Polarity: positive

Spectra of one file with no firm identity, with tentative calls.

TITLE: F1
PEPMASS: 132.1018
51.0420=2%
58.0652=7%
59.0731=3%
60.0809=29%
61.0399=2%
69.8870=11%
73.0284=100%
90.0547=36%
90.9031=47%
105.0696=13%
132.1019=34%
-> Precursor loses C3H6 to 90.0547, C3H9N to 73.0284. Best ion formula, uncertain: C6H14NO2+. This spectrum alone may not be enough to confirm it. Confidence 0.84.
Structure candidates, most likely first: (2-hydroxy-3-oxopropyl)-trimethylazanium, C[N+](C)(C)CC(O)C=O as [M]+ (0.14); acetyloxymethyl(trimethyl)azanium, CC(=O)OC[N+](C)(C)C as [M]+ (0.05); 2-formyloxyethyl(trimethyl)azanium, C[N+](C)(C)CCOC=O as [M]+ (0.03); Beta-alanine betaine, C[N+](C)(C)CCC(=O)[O-] as [M]+ (0.03); other (0.75)

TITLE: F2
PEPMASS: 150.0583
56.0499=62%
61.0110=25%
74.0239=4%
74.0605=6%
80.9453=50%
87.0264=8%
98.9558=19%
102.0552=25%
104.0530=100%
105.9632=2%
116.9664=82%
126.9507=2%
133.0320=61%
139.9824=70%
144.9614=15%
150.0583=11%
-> Precursor loses NH3 to 133.0320, CH2O2 to 104.0530, CH4S to 102.0552. Tentatively Methionine, CSCCC(N)C(=O)O or a related isomer (C5H11NO2S, [M+H]+). Likely class: Carboxylic acids and derivatives. Confidence 0.58.
Structure candidates for C5H11NO2S [M+H]+, most likely first: Methionine, CSCCC(N)C(=O)O (0.34); other (0.66)

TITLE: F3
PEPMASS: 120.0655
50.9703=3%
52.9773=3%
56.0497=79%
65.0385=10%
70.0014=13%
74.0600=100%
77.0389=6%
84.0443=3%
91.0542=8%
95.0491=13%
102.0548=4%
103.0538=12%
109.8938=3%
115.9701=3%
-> Precursor loses CH2O2 to 74.0600, CH2O2 + H2O to 56.0497. Tentatively threonine, CC(O)C(N)C(=O)O (C4H9NO3, [M+H]+). This spectrum alone may not be enough to confirm it. Confidence 0.51.
Structure candidates for C4H9NO3 [M+H]+, most likely first: threonine, CC(O)C(N)C(=O)O (0.51); N-(1,2-dihydroxypropyl)formamide, CC(O)C(O)NC=O (0.03); other (0.46)

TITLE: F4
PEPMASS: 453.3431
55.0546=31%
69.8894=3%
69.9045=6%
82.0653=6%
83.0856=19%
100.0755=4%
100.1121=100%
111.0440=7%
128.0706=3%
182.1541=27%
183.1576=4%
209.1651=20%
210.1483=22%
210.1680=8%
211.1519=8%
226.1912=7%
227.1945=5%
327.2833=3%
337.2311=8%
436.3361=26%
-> Tentatively O=C1CCCCC(=O)NCCCCCCNC(=O)CCCCC(=O)NCCCCCCN1 (C24H44N4O4, [M+H]+). Confidence 0.51.
Structure candidates for C24H44N4O4 [M+H]+, most likely first: O=C1CCCCC(=O)NCCCCCCNC(=O)CCCCC(=O)NCCCCCCN1 (0.51); other (0.49)

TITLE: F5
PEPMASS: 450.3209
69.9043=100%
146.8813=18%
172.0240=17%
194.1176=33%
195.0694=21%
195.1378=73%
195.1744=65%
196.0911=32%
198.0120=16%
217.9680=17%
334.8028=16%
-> Likely formula C26H43NO5 ([M+H]+, ion C26H44NO5+).
